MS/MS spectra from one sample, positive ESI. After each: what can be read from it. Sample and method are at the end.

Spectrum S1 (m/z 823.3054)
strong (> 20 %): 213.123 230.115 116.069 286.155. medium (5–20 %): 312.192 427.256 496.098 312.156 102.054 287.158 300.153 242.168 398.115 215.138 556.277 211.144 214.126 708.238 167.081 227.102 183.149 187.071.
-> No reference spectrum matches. Formula: undetermined. By mass alone: 116.069 C5H10NO2+, 102.054 C4H8NO2+. Observed at 5.0 min.

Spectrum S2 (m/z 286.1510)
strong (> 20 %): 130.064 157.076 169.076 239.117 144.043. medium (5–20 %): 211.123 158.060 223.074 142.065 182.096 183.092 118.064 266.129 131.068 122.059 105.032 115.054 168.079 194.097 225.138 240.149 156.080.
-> Tentative composition C16H20N3O2+. Observed at 5.1 min.
Peaks:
  105.032 C7H5O+
  115.054 C9H7+
  118.064 C8H8N+
  122.059 C7H8NO+
  130.064 C9H8N+
  142.065 C10H8N+
  144.043 C9H6NO+
  156.080 C11H10N+
  157.076 C10H9N2+
  158.060 C10H8NO+
  168.079 C12H10N+
  169.076 C11H9N2+
  182.096 C13H12N+
  183.092 C12H11N2+
  194.097 C14H12N+
  211.123 C14H15N2+
  225.138 C15H17N2+
  239.117 C15H15N2O+
  240.149 C15H18N3+

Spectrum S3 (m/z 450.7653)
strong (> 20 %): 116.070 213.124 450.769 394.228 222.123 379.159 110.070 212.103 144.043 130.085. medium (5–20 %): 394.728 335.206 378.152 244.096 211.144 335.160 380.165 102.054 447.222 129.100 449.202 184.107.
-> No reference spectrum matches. Formula: undetermined. By mass alone: 116.070 C5H10NO2+, 102.054 C4H8NO2+. Observed at 5.1 min.

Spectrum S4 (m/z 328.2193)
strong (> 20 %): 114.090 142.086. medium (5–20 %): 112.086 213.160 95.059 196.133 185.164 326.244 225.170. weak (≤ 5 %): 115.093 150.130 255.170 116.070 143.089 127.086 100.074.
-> Tentative composition C16H30N3O4+. Observed at 5.1 min.
Peaks:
  95.059 C5H7N2+
  112.086 C5H10N3+
  114.090 C6H12NO+
  142.086 C7H12NO2+
  185.164 C10H21N2O+
  196.133 C11H18NO2+
  213.160 C11H21N2O2+

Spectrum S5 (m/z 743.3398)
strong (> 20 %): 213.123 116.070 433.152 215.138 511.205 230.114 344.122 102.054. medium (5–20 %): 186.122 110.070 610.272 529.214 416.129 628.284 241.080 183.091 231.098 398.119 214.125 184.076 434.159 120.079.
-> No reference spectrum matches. Formula: undetermined. By mass alone: 116.070 C5H10NO2+, 102.054 C4H8NO2+. Observed at 5.1 min.

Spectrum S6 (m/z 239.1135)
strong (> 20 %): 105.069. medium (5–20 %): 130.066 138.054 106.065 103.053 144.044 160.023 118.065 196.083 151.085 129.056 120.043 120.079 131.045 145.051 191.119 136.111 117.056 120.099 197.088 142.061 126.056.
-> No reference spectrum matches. Candidate ion formulas, none certain: C10H15N4O3+ (score 0.14, explains 87%). By mass alone: 120.099 C5H14NO2+. Observed at 5.1 min.

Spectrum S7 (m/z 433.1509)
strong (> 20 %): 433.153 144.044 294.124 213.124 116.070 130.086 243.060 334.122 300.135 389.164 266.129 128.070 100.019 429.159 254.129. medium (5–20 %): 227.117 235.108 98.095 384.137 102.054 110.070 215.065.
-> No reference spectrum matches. Candidate ion formulas, none certain: C20H25N4O5S+ (score 0.17, explains 96%). Losses from the precursor: CO2 to 389.164. By mass alone: 116.070 C5H10NO2+, 102.054 C4H8NO2+, 98.095 C6H12N+. Observed at 5.2 min.

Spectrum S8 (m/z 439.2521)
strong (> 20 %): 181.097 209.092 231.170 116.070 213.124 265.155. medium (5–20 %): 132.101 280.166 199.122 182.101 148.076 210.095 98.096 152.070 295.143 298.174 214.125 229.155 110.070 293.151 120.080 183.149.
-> Tentative composition C21H35N4O6+. Observed at 5.2 min.
Peaks:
  98.096 C6H12N+
  110.070 C5H8N3+
  116.070 C5H10NO2+
  120.080 C8H10N+
  132.101 C6H14NO2+
  148.076 C9H10NO+
  152.070 C8H10NO2+
  181.097 C9H13N2O2+
  183.149 C10H19N2O+
  199.122 C13H15N2+
  209.092 C10H13N2O3+
  231.170 C11H23N2O3+
  295.143 C18H19N2O2+
  298.174 C14H24N3O4+

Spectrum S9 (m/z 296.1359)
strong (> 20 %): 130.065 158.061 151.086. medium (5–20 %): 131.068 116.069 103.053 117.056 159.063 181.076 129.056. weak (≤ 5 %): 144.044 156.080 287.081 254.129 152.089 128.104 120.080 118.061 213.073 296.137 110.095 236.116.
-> Tentative composition C17H18N3O2+. Observed at 5.2 min.
Peaks:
  103.053 C8H7+
  116.069 C5H10NO2+
  130.065 C9H8N+
  144.044 C9H6NO+
  151.086 C8H11N2O+
  156.080 C11H10N+
  158.061 C10H8NO+
  181.076 C12H9N2+
  254.129 C15H16N3O+
  296.137 precursor

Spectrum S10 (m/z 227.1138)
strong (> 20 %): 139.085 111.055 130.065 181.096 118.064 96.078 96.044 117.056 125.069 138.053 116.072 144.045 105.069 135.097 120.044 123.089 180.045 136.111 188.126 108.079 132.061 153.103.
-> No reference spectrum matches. Candidate ion formulas, none certain: C14H15N2O+ (score 0.08, explains 62%). By mass alone: 116.072 C5H10NO2+, 111.055 C5H7N2O+. Observed at 5.2 min.

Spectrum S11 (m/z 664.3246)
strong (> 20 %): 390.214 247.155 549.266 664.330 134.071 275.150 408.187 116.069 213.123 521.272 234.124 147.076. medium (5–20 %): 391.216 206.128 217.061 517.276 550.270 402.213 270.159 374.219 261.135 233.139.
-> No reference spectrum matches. Formula: undetermined. By mass alone: 116.069 C5H10NO2+. Observed at 5.3 min.

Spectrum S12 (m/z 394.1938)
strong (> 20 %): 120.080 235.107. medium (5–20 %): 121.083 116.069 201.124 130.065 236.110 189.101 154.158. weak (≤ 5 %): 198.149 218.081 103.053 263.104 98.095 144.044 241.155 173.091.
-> Likely formula C19H27N3O6 ([M+H]+, ion C19H28N3O6+). Observed at 5.3 min.
Ranked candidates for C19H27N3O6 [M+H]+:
  Asp-Phe-Ile, CCC(C)C(NC(=O)C(Cc1ccccc1)NC(=O)C(N)CC(=O)O)C(=O)O (8%)
  Asp-Phe-Leu, CC(C)CC(NC(=O)C(Cc1ccccc1)NC(=O)C(N)CC(=O)O)C(=O)O (6%)
  other (86%)
Peaks:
  116.069 C5H10NO2+
  120.080 C8H10N+
  130.065 C9H8N+
  154.158 C10H20N+
  189.101 C11H13N2O+
  198.149 C11H20NO2+
  201.124 C9H17N2O3+
  218.081 C12H12NO3+
  235.107 C12H15N2O3+

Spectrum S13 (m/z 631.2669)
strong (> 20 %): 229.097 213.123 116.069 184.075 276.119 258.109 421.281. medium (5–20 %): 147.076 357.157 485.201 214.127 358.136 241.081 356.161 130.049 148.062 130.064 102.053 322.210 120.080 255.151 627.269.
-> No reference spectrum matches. Formula: undetermined. By mass alone: 116.069 C5H10NO2+, 102.053 C4H8NO2+. Observed at 5.3 min.

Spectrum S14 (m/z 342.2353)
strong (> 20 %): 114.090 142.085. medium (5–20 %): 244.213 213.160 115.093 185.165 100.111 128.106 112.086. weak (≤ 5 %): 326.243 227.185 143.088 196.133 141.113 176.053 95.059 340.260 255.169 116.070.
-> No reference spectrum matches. Candidate ion formulas, none certain: C17H32N3O4+ (score 0.25, explains 85%). By mass alone: 100.111 C6H14N+. Observed at 5.3 min.

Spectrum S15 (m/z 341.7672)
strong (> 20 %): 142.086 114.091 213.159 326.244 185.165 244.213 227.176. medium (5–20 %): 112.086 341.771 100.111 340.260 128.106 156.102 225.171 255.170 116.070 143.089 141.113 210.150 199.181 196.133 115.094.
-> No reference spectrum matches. Formula: undetermined. By mass alone: 116.070 C5H10NO2+, 100.111 C6H14N+. Observed at 5.3 min.

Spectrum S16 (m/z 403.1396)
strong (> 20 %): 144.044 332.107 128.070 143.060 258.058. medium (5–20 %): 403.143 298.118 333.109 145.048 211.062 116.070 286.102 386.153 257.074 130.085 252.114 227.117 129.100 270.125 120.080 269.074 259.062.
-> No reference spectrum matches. Candidate ion formulas, none certain: C19H23N4O4S+ (score 0.11, explains 96%). By mass alone: 116.070 C5H10NO2+. Observed at 5.3 min.

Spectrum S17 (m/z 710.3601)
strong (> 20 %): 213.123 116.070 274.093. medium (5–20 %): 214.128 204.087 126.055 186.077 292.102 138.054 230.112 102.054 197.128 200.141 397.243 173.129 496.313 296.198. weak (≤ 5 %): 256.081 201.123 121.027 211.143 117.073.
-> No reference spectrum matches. Formula: undetermined. By mass alone: 116.070 C5H10NO2+, 102.054 C4H8NO2+. Observed at 5.4 min.

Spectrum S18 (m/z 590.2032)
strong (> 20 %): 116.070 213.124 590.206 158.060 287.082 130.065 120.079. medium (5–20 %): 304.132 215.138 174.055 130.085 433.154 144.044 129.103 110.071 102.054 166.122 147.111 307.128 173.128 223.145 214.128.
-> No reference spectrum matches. Formula: undetermined. By mass alone: 116.070 C5H10NO2+, 102.054 C4H8NO2+. Observed at 5.4 min.

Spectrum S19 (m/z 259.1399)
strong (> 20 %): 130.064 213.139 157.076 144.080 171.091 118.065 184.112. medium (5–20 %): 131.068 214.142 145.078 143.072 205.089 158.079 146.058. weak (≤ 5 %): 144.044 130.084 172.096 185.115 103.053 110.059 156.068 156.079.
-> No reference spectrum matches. Candidate ion formulas, none certain: C15H19N2O2+ (score 0.12, explains 80%). Observed at 5.4 min.

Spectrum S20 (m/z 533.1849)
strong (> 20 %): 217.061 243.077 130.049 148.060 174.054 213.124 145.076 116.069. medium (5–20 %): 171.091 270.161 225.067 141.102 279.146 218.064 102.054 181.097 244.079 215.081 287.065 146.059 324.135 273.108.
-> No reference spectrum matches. Formula: undetermined. By mass alone: 116.069 C5H10NO2+, 102.054 C4H8NO2+. Observed at 5.4 min.

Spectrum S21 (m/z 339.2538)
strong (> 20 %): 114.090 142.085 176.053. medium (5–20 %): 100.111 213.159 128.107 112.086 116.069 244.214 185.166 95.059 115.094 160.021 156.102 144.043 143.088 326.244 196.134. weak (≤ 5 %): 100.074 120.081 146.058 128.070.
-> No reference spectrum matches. Formula: undetermined. By mass alone: 116.069 C5H10NO2+, 100.111 C6H14N+. Observed at 5.4 min.

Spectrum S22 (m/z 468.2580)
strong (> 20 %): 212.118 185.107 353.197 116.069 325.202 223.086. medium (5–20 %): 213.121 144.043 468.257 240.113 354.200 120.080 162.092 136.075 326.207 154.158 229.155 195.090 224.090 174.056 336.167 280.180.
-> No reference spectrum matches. Formula: undetermined. By mass alone: 154.158 C10H20N+, 116.069 C5H10NO2+. Observed at 5.4 min.

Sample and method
Organism or sample type: Photorhabdus or Xenorhabdus
MS platform: impact
Preparation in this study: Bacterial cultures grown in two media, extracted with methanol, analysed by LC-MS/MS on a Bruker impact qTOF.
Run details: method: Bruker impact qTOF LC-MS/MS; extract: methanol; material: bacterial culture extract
Project: PhotoXeno Thai screen
MassIVE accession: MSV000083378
